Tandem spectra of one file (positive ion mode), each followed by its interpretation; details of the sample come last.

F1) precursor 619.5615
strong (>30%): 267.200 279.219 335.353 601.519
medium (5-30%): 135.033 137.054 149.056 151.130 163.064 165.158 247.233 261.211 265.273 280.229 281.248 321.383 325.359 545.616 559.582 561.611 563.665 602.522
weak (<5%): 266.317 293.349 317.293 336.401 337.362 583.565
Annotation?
Tentative composition C40H75O4+. tR 54.6 min.

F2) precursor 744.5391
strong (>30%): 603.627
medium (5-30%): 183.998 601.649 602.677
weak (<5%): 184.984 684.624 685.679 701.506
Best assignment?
Tentative composition C41H77NO8P+. The selected precursor is its M+2 isotope peak. tR 54.6 min.

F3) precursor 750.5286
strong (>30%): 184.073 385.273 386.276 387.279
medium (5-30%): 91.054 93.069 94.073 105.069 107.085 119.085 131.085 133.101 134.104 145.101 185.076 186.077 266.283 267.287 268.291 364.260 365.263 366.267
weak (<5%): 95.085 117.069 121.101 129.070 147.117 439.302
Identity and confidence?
Fragments with one fitting formula: 145.101 C11H13+, 133.101 C10H13+, 131.085 C10H11+, 119.085 C9H11+, 107.085 C8H11+, 105.069 C8H9+, 93.069 C7H9+, 91.054 C7H7+. No formula scored well. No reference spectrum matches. tR 54.7 min.

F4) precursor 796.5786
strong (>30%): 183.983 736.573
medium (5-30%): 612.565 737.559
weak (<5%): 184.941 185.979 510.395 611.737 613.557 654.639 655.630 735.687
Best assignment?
Tentative composition C45H83NO8P+. This scan alone may not settle the call. Some main peaks are unassigned, so the spectrum may be mixed. tR 54.8 min.

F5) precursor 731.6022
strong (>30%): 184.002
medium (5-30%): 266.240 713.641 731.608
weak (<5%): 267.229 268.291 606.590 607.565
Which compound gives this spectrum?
Composition C41H84N2O6P+; not identified further. This scan alone may not settle the call. tR 54.8 min.

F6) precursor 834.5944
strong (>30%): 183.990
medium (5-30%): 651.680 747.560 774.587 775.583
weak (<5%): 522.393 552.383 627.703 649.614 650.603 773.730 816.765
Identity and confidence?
Tentative composition C48H85NO8P+. This scan alone may not settle the call. Some main peaks are unassigned, so the spectrum may be mixed. tR 54.9 min.

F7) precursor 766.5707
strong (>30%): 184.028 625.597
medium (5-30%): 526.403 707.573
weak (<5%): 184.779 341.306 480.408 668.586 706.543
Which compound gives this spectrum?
Tentatively the lipid PC 36:3 (C44H82NO8P, [M+H-H2O]+). This scan alone may not settle the call. tR 55.0 min.
Peak formulas, by exact mass: 184.028 C8H9O3P+•; 526.403 C30H57NO4P+; 707.573 C43H80O5P+ loss of CHNO2

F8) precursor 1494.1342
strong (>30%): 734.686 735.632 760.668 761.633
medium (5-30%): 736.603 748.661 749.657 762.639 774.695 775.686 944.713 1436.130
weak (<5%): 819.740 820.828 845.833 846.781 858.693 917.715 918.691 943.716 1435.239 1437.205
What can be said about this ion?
Tentative composition C80H164N2NaO16P2+. Another ion of the same compound would help confirm this. Some main peaks are unassigned, so the spectrum may be mixed. tR 55.2 min.

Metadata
Sample origin: Homo sapiens
Mass spectrometer: LTQ Orbitrap Velos
Material: Calu-3 2B4 cells
Time: 7 hours
Method: lipidomics, positive mode
Treatment: MERS-CoV delta16 mutant infection
Title: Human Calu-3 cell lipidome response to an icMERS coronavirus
